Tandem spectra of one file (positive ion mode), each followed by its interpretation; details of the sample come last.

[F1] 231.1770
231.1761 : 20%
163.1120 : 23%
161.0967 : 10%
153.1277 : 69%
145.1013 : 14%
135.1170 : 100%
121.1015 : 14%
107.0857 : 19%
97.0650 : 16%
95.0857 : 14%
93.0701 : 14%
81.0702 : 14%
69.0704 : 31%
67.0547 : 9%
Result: Tentative composition C16H23O+. Retention 10.6 min.
Peak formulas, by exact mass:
67.0547 C5H7+ (loss of C11H16O)
69.0704 C5H9+ (loss of C11H14O)
81.0702 C6H9+ (loss of C10H14O)
93.0701 C7H9+ (loss of C9H14O)
95.0857 C7H11+ (loss of C9H12O)
97.0650 C6H9O+ (loss of C10H14)
107.0857 C8H11+ (loss of C8H12O)
121.1015 C9H13+ (loss of C7H10O)
135.1170 C10H15+ (loss of C6H8O)
145.1013 C11H13+ (loss of C5H10O)
153.1277 C10H17O+ (loss of C6H6)
161.0967 C11H13O+ (loss of C5H10)
163.1120 C11H15O+ (loss of C5H8)
231.1761 C16H23O+ (precursor)

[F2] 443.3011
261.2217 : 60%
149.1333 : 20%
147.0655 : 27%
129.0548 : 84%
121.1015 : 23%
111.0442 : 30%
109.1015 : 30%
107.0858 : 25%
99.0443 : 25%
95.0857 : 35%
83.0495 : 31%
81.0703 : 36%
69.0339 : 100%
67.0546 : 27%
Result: A weak lead: FA 18:3 ester of mannitol, C24H42O7, [M+H]+. Retention 10.6 min.
Peak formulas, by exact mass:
67.0546 C5H7+
69.0339 C4H5O+
81.0703 C6H9+
83.0495 C5H7O+
95.0857 C7H11+
99.0443 C5H7O2+
107.0858 C8H11+
109.1015 C8H13+
111.0442 C6H7O2+
121.1015 C9H13+
129.0548 C6H9O3+
147.0655 C6H11O4+
149.1333 C11H17+
261.2217 C18H29O+ (loss of C6H14O6)

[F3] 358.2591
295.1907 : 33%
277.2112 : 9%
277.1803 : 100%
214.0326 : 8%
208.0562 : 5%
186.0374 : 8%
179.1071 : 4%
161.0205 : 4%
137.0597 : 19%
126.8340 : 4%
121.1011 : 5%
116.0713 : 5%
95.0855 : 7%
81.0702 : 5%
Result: Tentatively COC(=O)CCCCCCCCCCC1(OC)OC(=O)C(C)=C1C or a related isomer (C19H32O5, [M+NH4]+). Retention 10.6 min.
Peak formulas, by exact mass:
81.0702 C6H9+
95.0855 C7H11+
121.1011 C9H13+
137.0597 C8H9O2+
179.1071 C11H15O2+ (loss of C8H21NO3)
277.1803 C17H25O3+ (loss of C2H11NO2)
295.1907 C17H27O4+ (loss of C2H9NO)
Structure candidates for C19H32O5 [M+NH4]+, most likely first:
COC(=O)CCCCCCCCCCC1(OC)OC(=O)C(C)=C1C 0.56
COC1(OC)CC(=O)C(CCCCCCCCCCO)=C(C)C1=O 0.04
other 0.40

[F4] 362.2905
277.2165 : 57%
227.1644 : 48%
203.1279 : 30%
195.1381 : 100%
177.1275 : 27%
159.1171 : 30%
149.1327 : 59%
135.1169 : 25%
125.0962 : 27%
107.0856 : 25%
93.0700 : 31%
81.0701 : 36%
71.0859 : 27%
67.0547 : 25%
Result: C19H40NO5+; most likely C19H36O5 as [M+NH4]+. No structure assigned. Retention 10.6 min.
Peak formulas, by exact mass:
67.0547 C5H7+
71.0859 C5H11+
81.0701 C6H9+
93.0700 C7H9+
107.0856 C8H11+
125.0962 C8H13O+
135.1169 C10H15+
149.1327 C11H17+
159.1171 C12H15+
177.1275 C12H17O+ (loss of C7H23NO4)
195.1381 C12H19O2+ (loss of C7H21NO3)
203.1279 C10H19O4+ (loss of C9H21NO)
277.2165 C18H29O2+ (loss of CH11NO3)

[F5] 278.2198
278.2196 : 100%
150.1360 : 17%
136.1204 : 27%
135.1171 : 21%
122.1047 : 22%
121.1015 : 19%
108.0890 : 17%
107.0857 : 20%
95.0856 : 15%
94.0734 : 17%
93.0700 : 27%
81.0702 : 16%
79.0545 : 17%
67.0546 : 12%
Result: Ion formula C18H29O2+; adduct and structure open. What was isolated is the M+1 isotope of that ion. Retention 10.7 min.

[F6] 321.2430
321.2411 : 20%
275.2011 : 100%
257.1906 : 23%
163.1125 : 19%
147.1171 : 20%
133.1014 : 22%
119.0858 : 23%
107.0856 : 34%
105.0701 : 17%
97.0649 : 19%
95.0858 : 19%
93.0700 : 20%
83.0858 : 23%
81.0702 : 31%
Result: A weak lead: FA 18:4;O ethyl ester, C20H32O3, [M+H]+. Retention 10.8 min.
Peak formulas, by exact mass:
81.0702 C6H9+
83.0858 C6H11+
93.0700 C7H9+
95.0858 C7H11+
97.0649 C6H9O+
105.0701 C8H9+
107.0856 C8H11+
119.0858 C9H11+
133.1014 C10H13+ (loss of C10H20O3)
147.1171 C11H15+ (loss of C9H18O3)
163.1125 C11H15O+ (loss of C9H18O2)
257.1906 C18H25O+ (loss of C2H8O2)
275.2011 C18H27O2+ (loss of C2H6O)
321.2411 C20H33O3+ (precursor)

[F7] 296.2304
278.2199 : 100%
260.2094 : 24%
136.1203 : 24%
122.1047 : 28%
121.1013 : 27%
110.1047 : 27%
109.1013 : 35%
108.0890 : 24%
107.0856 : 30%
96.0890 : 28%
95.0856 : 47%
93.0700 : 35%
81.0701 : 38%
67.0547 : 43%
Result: Ion formula C18H31O3+; adduct and structure open. What was isolated is the M+1 isotope of that ion. Retention 10.9 min.

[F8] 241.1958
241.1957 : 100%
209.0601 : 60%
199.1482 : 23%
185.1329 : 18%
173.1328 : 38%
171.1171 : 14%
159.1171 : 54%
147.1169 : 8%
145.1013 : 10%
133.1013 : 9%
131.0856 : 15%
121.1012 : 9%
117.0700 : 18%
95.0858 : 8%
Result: Ion formula C18H25+; adduct and structure open. Retention 10.9 min.
Peak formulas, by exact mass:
95.0858 C7H11+ (loss of C11H14)
117.0700 C9H9+ (loss of C9H16)
121.1012 C9H13+ (loss of C9H12)
131.0856 C10H11+ (loss of C8H14)
133.1013 C10H13+ (loss of C8H12)
145.1013 C11H13+ (loss of C7H12)
147.1169 C11H15+ (loss of C7H10)
159.1171 C12H15+ (loss of C6H10)
171.1171 C13H15+ (loss of C5H10)
173.1328 C13H17+ (loss of C5H8)
185.1329 C14H17+ (loss of C4H8)
199.1482 C15H19+ (loss of C3H6)
241.1957 C18H25+ (precursor)

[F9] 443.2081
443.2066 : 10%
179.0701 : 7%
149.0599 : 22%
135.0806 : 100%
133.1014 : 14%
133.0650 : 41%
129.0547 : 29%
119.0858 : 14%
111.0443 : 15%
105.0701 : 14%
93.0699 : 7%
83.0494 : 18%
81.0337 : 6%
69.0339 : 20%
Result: Tentative composition C25H31O7+. Retention 10.9 min.
Peak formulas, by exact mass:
69.0339 C4H5O+
81.0337 C5H5O+
83.0494 C5H7O+
93.0699 C7H9+
105.0701 C8H9+
111.0443 C6H7O2+
119.0858 C9H11+
129.0547 C6H9O3+
133.0650 C9H9O+
133.1014 C10H13+
135.0806 C9H11O+
149.0599 C9H9O2+
179.0701 C10H11O3+
443.2066 C25H31O7+ (precursor)

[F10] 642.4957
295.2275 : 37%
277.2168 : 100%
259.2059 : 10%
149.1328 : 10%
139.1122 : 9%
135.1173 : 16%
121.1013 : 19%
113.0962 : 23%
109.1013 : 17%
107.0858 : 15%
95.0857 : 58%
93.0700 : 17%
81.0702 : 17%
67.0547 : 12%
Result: Tentative composition C36H68NO8+. Another ion of the same compound would help confirm this. Retention 10.9 min.
Peak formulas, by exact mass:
67.0547 C5H7+
81.0702 C6H9+
93.0700 C7H9+
95.0857 C7H11+
107.0858 C8H11+
109.1013 C8H13+
113.0962 C7H13O+
121.1013 C9H13+
135.1173 C10H15+
139.1122 C9H15O+
149.1328 C11H17+
259.2059 C18H27O+
277.2168 C18H29O2+
295.2275 C18H31O3+

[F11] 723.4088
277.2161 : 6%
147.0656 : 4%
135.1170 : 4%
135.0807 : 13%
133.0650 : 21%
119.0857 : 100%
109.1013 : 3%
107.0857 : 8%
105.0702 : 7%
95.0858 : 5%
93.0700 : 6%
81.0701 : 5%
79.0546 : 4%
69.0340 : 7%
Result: Low-mass fragments fit 135.0807 C9H11O+, 119.0857 C9H11+, 107.0857 C8H11+, 105.0702 C8H9+, 93.0700 C7H9+, 81.0701 C6H9+, 69.0340 C4H5O+. Tentative formulas, best first: C35H64O13P+ 0.34; C40H60NaO10+ 0.16; C42H59O10+ 0.16. Retention 10.9 min.

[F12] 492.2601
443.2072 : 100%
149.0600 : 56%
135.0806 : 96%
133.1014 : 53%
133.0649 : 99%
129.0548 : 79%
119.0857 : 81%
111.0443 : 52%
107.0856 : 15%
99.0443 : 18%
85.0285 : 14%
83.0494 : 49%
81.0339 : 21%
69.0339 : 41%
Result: C26H38NO8+; most likely C26H34O8 as [M+NH4]+. No structure assigned. Retention 10.9 min.
Peak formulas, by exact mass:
69.0339 C4H5O+
81.0339 C5H5O+
83.0494 C5H7O+
85.0285 C4H5O2+
99.0443 C5H7O2+
107.0856 C8H11+
111.0443 C6H7O2+
119.0857 C9H11+
129.0548 C6H9O3+
133.0649 C9H9O+
133.1014 C10H13+
135.0806 C9H11O+
149.0600 C9H9O2+
443.2072 C25H31O7+ (loss of CH7NO)

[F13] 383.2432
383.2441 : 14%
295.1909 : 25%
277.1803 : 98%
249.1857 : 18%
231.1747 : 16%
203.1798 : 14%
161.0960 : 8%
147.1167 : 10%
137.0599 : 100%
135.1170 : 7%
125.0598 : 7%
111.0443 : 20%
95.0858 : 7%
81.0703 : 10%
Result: C21H35O6+; most likely C21H34O6 as [M+H]+. No structure assigned. Retention 11.0 min.
Peak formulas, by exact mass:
81.0703 C6H9+
95.0858 C7H11+
111.0443 C6H7O2+
125.0598 C7H9O2+
135.1170 C10H15+
137.0599 C8H9O2+
147.1167 C11H15+
161.0960 C11H13O+
203.1798 C15H23+ (loss of C6H12O6)
231.1747 C16H23O+ (loss of C5H12O5)
249.1857 C16H25O2+ (loss of C5H10O4)
277.1803 C17H25O3+ (loss of C4H10O3)
295.1909 C17H27O4+ (loss of C4H8O2)
383.2441 C21H35O6+ (precursor)

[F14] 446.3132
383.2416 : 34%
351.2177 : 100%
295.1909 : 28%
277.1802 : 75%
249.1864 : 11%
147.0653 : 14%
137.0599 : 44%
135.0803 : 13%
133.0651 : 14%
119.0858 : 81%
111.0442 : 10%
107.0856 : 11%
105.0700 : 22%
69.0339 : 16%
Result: Low-mass fragments fit 147.0653 C6H11O4+, 135.0803 C9H11O+, 119.0858 C9H11+, 111.0442 C6H7O2+, 107.0856 C8H11+, 105.0700 C8H9+, 69.0339 C4H5O+. Retention 11.0 min.

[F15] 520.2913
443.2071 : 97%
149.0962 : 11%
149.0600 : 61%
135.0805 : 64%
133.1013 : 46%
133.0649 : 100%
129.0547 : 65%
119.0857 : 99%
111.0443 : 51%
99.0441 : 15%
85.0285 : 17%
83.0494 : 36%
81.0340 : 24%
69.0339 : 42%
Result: C28H42NO8+; most likely C28H38O8 as [M+NH4]+. No structure assigned. Retention 11.0 min.
Peak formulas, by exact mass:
69.0339 C4H5O+
81.0340 C5H5O+
83.0494 C5H7O+
85.0285 C4H5O2+
99.0441 C5H7O2+
111.0443 C6H7O2+
119.0857 C9H11+
129.0547 C6H9O3+
133.0649 C9H9O+
133.1013 C10H13+
135.0805 C9H11O+
149.0600 C9H9O2+
149.0962 C10H13O+
443.2071 C25H31O7+ (loss of C3H11NO)

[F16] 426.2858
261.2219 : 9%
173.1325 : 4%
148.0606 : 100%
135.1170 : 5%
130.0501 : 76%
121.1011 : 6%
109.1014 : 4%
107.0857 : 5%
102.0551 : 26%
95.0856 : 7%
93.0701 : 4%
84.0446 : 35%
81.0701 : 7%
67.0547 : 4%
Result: C23H40NO6+; most likely C23H39NO6 as [M+H]+. No structure assigned. Retention 11.0 min.
Peak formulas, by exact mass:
67.0547 C5H7+
81.0701 C6H9+
84.0446 C4H6NO+
93.0701 C7H9+
95.0856 C7H11+
102.0551 C4H8NO2+
107.0857 C8H11+
121.1011 C9H13+
130.0501 C5H8NO3+
135.1170 C10H15+
148.0606 C5H10NO4+
261.2219 C18H29O+ (loss of C5H11NO5)

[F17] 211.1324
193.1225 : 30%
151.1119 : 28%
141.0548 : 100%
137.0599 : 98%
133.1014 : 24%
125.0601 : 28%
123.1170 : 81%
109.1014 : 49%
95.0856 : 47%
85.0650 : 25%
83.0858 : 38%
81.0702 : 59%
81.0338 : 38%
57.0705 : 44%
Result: Mass differences fit H2O to 193.1225, C2H4O2 to 151.1119. Low-mass fragments fit 151.1119 C10H15O+, 141.0548 C7H9O3+, 133.1014 C10H13+, 125.0601 C7H9O2+, 123.1170 C9H15+, 109.1014 C8H13+, 95.0856 C7H11+, 85.0650 C5H9O+, 83.0858 C6H11+, 81.0702 C6H9+, 81.0338 C5H5O+, 57.0705 C4H9+. Retention 11.0 min.

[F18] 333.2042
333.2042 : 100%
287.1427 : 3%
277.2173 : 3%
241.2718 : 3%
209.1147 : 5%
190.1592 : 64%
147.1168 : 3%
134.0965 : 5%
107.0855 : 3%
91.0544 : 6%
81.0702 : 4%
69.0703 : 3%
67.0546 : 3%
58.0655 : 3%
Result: Ion formula C18H30NaO4+; adduct and structure open. This scan alone may not settle the call. Retention 11.0 min.

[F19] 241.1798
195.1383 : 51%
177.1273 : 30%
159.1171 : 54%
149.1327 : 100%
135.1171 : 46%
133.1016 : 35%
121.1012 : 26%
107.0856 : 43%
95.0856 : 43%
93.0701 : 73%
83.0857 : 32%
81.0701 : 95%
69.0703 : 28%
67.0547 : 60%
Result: A weak lead: FA 12:2;O ethyl ester, C14H24O3, [M+H]+. Retention 11.1 min.
Peak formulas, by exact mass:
67.0547 C5H7+ (loss of C9H18O3)
69.0703 C5H9+ (loss of C9H16O3)
81.0701 C6H9+ (loss of C8H16O3)
83.0857 C6H11+ (loss of C8H14O3)
93.0701 C7H9+ (loss of C7H16O3)
95.0856 C7H11+ (loss of C7H14O3)
107.0856 C8H11+ (loss of C6H14O3)
121.1012 C9H13+ (loss of C5H12O3)
135.1171 C10H15+ (loss of C4H10O3)
149.1327 C11H17+ (loss of C3H8O3)
159.1171 C12H15+ (loss of C2H10O3)
177.1273 C12H17O+ (loss of C2H8O2)
195.1383 C12H19O2+ (loss of C2H6O)

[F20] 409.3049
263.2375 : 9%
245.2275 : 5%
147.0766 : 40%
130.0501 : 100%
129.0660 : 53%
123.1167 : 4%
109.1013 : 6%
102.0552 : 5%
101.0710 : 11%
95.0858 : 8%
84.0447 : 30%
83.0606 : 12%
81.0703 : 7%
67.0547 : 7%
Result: A weak lead: FA 18:2 amide of glutamine, C23H40N2O4, [M+H]+. Retention 11.1 min.
Peak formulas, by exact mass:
67.0547 C5H7+
81.0703 C6H9+
83.0606 C4H7N2+
84.0447 C4H6NO+
95.0858 C7H11+
101.0710 C4H9N2O+
102.0552 C4H8NO2+
109.1013 C8H13+
123.1167 C9H15+
129.0660 C5H9N2O2+
130.0501 C5H8NO3+
147.0766 C5H11N2O3+
245.2275 C18H29+ (loss of C5H12N2O4)
263.2375 C18H31O+ (loss of C5H10N2O3)

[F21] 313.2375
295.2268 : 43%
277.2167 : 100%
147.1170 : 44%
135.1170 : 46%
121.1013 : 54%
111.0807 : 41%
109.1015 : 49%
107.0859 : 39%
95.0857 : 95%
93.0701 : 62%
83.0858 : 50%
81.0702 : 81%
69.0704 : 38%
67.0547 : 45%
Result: A weak lead: FA 18:1;O3, C18H34O5, [M+H-H2O]+. Retention 11.1 min.
Peak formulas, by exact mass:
67.0547 C5H7+
69.0704 C5H9+
81.0702 C6H9+
83.0858 C6H11+
93.0701 C7H9+
95.0857 C7H11+
107.0859 C8H11+
109.1015 C8H13+
111.0807 C7H11O+
121.1013 C9H13+ (loss of C9H20O4)
135.1170 C10H15+ (loss of C8H18O4)
147.1170 C11H15+ (loss of C7H18O4)
277.2167 C18H29O2+ (loss of 2 H2O)
295.2268 C18H31O3+ (loss of H2O)

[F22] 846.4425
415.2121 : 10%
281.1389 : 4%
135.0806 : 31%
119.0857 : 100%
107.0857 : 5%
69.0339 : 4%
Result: Low-mass fragments fit 135.0806 C9H11O+, 119.0857 C9H11+. Retention 11.2 min.

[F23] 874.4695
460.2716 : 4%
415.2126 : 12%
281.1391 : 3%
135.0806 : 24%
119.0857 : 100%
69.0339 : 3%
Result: Low-mass fragments fit 135.0806 C9H11O+, 119.0857 C9H11+. Retention 11.2 min.

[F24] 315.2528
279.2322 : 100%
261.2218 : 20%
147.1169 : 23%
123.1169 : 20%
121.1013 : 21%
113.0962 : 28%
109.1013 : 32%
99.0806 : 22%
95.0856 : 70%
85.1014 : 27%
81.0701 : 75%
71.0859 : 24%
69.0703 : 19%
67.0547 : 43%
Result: C18H35O4+; most likely C18H34O4 as [M+H]+. No structure assigned. Retention 11.2 min.
Peak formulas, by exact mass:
67.0547 C5H7+
69.0703 C5H9+
71.0859 C5H11+
81.0701 C6H9+
85.1014 C6H13+
95.0856 C7H11+
99.0806 C6H11O+
109.1013 C8H13+
113.0962 C7H13O+
121.1013 C9H13+ (loss of C9H22O4)
123.1169 C9H15+ (loss of C9H20O4)
147.1169 C11H15+ (loss of C7H20O4)
261.2218 C18H29O+ (loss of 3 H2O)
279.2322 C18H31O2+ (loss of 2 H2O)

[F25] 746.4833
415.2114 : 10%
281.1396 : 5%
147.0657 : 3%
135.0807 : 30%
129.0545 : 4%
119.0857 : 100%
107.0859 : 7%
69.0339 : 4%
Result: Low-mass fragments fit 135.0807 C9H11O+, 119.0857 C9H11+, 107.0859 C8H11+. Tentative formulas, best first: C42H68NO10+ 0.29. Retention 11.3 min.

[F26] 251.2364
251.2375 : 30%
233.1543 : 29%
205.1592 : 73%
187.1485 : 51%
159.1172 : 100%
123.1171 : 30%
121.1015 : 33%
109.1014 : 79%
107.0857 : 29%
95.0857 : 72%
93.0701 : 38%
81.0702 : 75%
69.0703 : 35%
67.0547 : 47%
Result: Low-mass fragments fit 123.1171 C9H15+, 121.1015 C9H13+, 109.1014 C8H13+, 107.0857 C8H11+, 95.0857 C7H11+, 93.0701 C7H9+, 81.0702 C6H9+, 69.0703 C5H9+, 67.0547 C5H7+. Retention 11.3 min.

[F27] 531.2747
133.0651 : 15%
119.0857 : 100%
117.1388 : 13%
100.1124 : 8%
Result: Low-mass fragments fit 119.0857 C9H11+, 117.1388 C6H17N2+, 100.1124 C6H14N+. Tentative formulas, best first: C25H43N2O8S+ 0.11. Retention 11.3 min.

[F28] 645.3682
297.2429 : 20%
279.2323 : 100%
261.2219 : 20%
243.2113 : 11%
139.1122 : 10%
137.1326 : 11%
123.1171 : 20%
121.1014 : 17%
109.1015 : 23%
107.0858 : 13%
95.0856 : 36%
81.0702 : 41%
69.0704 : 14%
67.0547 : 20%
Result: Low-mass fragments fit 139.1122 C9H15O+, 137.1326 C10H17+, 123.1171 C9H15+, 121.1014 C9H13+, 109.1015 C8H13+, 107.0858 C8H11+, 95.0856 C7H11+, 81.0702 C6H9+, 69.0704 C5H9+, 67.0547 C5H7+. Tentative formulas, best first: C29H57O15+ 0.40. Retention 11.3 min.

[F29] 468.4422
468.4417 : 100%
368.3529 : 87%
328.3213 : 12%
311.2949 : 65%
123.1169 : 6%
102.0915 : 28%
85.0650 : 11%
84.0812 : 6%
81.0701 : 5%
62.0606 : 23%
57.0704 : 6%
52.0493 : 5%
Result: [M+H]+ of C29H57NO3; probably CCCCCCCCCCCCCCCCCC(=O)OCCN1C(C)(C)CC(O)CC1(C)C or a near isomer. Retention 11.4 min.
Peak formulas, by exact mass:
57.0704 C4H9+
62.0606 C2H8NO+
81.0701 C6H9+
84.0812 C5H10N+
85.0650 C5H9O+
102.0915 C5H12NO+
123.1169 C9H15+
311.2949 C20H39O2+ (loss of C9H19NO)
328.3213 C20H42NO2+ (loss of C9H16O)
368.3529 C23H46NO2+ (loss of C6H12O)
468.4417 C29H58NO3+ (precursor)
Structure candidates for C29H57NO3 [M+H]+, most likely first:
CCCCCCCCCCCCCCCCCC(=O)OCCN1C(C)(C)CC(O)CC1(C)C 0.72
other 0.28

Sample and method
Species: Bacteroides thetaiotaomicron
MS platform: Q Exactive
Method: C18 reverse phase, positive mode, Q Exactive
Medium: PSB
Strain: VPI-5482
Extract: C18 SPE, methanol-water (1:1)
Time: 0 h
Treatment: Lettuce extract
Title: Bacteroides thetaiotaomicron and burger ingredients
